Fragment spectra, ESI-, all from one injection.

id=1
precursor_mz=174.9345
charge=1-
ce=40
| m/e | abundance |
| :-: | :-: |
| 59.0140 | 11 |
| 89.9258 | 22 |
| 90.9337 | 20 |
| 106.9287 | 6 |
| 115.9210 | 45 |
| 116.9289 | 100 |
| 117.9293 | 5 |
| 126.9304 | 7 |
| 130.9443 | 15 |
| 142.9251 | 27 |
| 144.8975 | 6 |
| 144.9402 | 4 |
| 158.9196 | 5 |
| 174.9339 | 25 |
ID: Reads as inorganic or metal-containing ion. (p = 0.80) The spectrum may be mixed. Retention time: 6.9 min.

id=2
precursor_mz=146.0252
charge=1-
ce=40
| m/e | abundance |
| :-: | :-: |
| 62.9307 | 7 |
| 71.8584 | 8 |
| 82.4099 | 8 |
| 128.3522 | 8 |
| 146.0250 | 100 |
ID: Best ion formula, uncertain: C8H4NO2-. A better scan would help confirm this. Retention time: 6.9 min.

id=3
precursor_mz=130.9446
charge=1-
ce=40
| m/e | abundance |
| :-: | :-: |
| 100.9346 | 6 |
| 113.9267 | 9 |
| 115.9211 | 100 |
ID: Reads as inorganic or metal-containing ion. (p = 0.80). Retention time: 6.9 min.

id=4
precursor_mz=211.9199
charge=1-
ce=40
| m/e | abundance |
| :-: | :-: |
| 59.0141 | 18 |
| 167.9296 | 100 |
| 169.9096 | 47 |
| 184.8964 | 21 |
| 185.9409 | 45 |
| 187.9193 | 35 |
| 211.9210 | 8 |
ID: Reads as inorganic or metal-containing ion. (p = 0.80). Retention time: 6.9 min.

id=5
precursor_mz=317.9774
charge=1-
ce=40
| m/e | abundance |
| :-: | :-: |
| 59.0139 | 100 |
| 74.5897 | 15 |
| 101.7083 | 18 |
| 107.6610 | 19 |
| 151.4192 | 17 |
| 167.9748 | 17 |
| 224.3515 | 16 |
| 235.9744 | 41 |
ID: Probably not a sample metabolite as such: salt cluster ion, C6H11NO8PNaK-. A better scan would help confirm this. (p = 0.82). Retention time: 6.9 min.

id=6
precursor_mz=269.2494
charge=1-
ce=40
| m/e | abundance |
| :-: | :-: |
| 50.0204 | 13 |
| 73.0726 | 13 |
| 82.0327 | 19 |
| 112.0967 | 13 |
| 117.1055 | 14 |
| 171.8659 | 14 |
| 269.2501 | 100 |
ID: Best ion formula, uncertain: C17H33O2-. Retention time: 7.0 min.

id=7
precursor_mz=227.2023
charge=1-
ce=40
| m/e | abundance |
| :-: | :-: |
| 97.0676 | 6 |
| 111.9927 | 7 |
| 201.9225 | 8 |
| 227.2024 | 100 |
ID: Ion C14H27O2-, likely [M-H]- of C14H28O2; structure open. Retention time: 7.0 min.

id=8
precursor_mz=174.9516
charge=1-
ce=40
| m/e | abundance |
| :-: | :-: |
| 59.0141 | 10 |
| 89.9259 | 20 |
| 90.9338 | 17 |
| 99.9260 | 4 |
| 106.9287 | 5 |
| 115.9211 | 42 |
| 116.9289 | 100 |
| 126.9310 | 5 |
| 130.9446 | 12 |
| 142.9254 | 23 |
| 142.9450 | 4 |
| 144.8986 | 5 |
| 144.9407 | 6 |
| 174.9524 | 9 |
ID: Reads as inorganic or metal-containing ion. (p = 0.80) The spectrum may be mixed. Retention time: 7.0 min.

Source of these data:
Organism or sample type: Mus musculus
Instrument: Thermo Q Exactive HF hybrid Orbitrap
Study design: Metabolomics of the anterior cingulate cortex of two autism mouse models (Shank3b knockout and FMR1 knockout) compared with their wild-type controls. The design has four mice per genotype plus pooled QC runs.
Material: anterior cingulate cortex
Genotype: wild type
Strain: C57 (wild-type control for Shank3b)
Sample: sample source: Anterior Cingulate Cortex; treatment: WT
Study: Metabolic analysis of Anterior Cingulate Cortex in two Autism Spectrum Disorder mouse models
